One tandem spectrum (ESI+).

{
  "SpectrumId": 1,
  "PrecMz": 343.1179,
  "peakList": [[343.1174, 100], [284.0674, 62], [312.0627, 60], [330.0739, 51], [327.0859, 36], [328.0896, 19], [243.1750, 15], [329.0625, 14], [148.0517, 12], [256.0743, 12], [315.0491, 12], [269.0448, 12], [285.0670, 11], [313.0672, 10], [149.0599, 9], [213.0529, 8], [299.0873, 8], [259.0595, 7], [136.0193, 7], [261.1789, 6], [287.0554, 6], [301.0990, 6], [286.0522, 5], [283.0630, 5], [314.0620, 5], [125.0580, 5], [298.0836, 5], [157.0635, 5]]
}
Composition C19H19O6+; not identified further. Eluted at 4.8 min.

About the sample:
Source: Citrus sinensis
Instrument: maXis 4G
Preparation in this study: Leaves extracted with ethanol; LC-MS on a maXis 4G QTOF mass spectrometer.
Method: maXis 4G LC-MS
Material: leaf
Extract: ethanol
Data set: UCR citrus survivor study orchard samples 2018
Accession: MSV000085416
